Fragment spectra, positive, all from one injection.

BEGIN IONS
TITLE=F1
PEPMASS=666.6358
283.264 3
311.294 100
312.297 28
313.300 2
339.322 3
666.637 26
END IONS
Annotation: Best ion formula, uncertain: C42H84NO4+. Elutes at 0.5 min.
Structure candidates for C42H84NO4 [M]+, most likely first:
  dimethylbis[2-(octadecanoyloxy)ethyl]azanium, CCCCCCCCCCCCCCCCCC(=O)OCC[N+](C)(C)CCOC(=O)CCCCCCCCCCCCCCCCC (30%)
  none of these (70%)
Peaks:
  311.294 = C20H39O2+
  666.637 = C42H84NO4+ (precursor)

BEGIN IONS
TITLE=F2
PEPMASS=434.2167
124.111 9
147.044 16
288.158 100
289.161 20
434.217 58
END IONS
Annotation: Best ion formula, uncertain: C23H32NO7+. Elutes at 3.5 min.
Structure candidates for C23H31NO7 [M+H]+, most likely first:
  CC1OC(Oc2ccc3c4c2OC2C(O)CCC5C(C3)N(C)CCC452)C(O)C(O)C1O (33%)
  CC1OC(Oc2ccc(C=CC(=O)OCC3CCN4CCCC34)cc2)C(O)C(O)C1O (3%)
  none of these (64%)
Peaks:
  124.111 = C8H14N+
  147.044 = C9H7O2+
  288.158 = C17H22NO3+ loss of C6H10O4
  434.217 = C23H32NO7+ (precursor)

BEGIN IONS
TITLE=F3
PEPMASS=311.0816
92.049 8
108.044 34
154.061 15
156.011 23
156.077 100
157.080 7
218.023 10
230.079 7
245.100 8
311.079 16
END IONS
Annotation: Likely Sulfadimethoxine, COc1cc(NS(=O)(=O)c2ccc(N)cc2)nc(OC)n1 (C12H14N4O4S, [M+H]+). Elutes at 4.4 min.
Structure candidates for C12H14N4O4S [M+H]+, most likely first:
  Sulfadimethoxine, COc1cc(NS(=O)(=O)c2ccc(N)cc2)nc(OC)n1 (78%)
  sulphamoprine, COc1cc(OC)nc(NS(=O)(=O)c2ccc(N)cc2)n1 (9%)
  Sulfadoxine, COc1ncnc(NS(=O)(=O)c2ccc(N)cc2)c1OC (5%)
  none of these (8%)
Peaks:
  92.049 = C6H6N+ (piece *c1ccc(N)cc1)
  108.044 = C6H6NO+
  154.061 = C6H8N3O2+ (piece *Nc1cc(OC)nc(OC)n1)
  156.011 = C6H6NO2S+ (piece *S(=O)(=O)c1ccc(N)cc1)
  156.077 = C6H10N3O2+ (piece *Nc1cc(OC)nc(OC)n1)
  218.023 = C6H8N3O4S+ (piece *S(=O)(=O)Nc1cc(OC)nc(OC)n1)
  311.079 = C12H15N4O4S+ (precursor)

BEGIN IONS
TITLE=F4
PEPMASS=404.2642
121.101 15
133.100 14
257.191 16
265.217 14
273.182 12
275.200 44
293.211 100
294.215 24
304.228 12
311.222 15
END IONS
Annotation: C20H38NO7+; most likely C20H37NO7 as [M+H]+. No structure assigned. Elutes at 4.7 min.
Structure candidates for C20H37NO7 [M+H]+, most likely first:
  O=C(O)CCCCCCCC(O)C(O)CCCCCCCC(=O)NCC(=O)O (in silico) (19%)
  none of these (81%)
Peaks:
  121.101 = C9H13+
  133.100 = C10H13+
  257.191 = C18H25O+ loss of C2H13NO6
  265.217 = C17H29O2+ loss of C3H9NO5
  273.182 = C18H25O2+ loss of C2H13NO5
  275.200 = C18H27O2+ loss of C2H11NO5
  293.211 = C18H29O3+ loss of C2H9NO4
  304.228 = C19H30NO2+ loss of CH8O5
  311.222 = C18H31O4+ loss of C2H7NO3

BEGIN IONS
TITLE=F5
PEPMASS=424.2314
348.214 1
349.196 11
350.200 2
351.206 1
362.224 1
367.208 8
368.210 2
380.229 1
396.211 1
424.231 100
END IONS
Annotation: C20H35NNaO7+; most likely C20H35NO7 as [M+Na]+. No structure assigned. Another ion of the same compound would help confirm this. Elutes at 4.8 min.
Peaks:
  349.196 = C18H30NaO5+ loss of C2H5NO2
  424.231 = C20H35NNaO7+ (precursor)

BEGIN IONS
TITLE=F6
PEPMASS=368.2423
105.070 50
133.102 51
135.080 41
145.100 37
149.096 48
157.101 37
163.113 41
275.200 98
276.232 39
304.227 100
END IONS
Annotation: C20H34NO5+; most likely C20H33NO5 as [M+H]+. No structure assigned. Elutes at 5.3 min.
Peaks:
  105.070 = C8H9+
  133.102 = C10H13+
  135.080 = C9H11O+
  145.100 = C11H13+
  149.096 = C10H13O+
  157.101 = C12H13+
  163.113 = C11H15O+
  275.200 = C18H27O2+ loss of C2H7NO3
  276.232 = C18H30NO+ loss of C2H4O4
  304.227 = C19H30NO2+ loss of CH2O2 + H2O

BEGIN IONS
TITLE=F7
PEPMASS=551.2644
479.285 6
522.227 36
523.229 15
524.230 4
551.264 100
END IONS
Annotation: C33H35N4O4+; most likely C33H34N4O4 as [M+H]+. No structure assigned. Elutes at 8.4 min.
Structure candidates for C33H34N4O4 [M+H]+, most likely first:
  CCCC1=C(C)c2cc3nc(cc4[nH]c(cc5[nH]c6c(c1n2)C(=O)OC(=O)c6c5C)C(CC)C4C)C(C(C)=O)=C3C (20%)
  CCC1=C(C)C2=NC1=CC1=NC3=C(C(=O)OC(=O)C3=C1C)C1=NC(=CC3=NC(=C2)C(CC)=C3C)C(C)C1CCCO (in silico) (5%)
  none of these (75%)
Peaks:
  479.285 = C31H35N4O+ loss of C2O3
  551.264 = C33H35N4O4+ (precursor)

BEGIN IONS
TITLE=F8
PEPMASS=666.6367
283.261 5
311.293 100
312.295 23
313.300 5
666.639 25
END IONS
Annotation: Best ion formula, uncertain: C42H84NO4+. Elutes at 10.7 min.
Structure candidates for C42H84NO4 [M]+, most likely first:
  dimethylbis[2-(octadecanoyloxy)ethyl]azanium, CCCCCCCCCCCCCCCCCC(=O)OCC[N+](C)(C)CCOC(=O)CCCCCCCCCCCCCCCCC (30%)
  none of these (70%)
Peaks:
  283.261 = C18H35O2+
  311.293 = C20H39O2+
  666.639 = C42H84NO4+ (precursor)

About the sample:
Study organism: Homo sapiens
Acquired on: maXis
Project: Mattress Dust
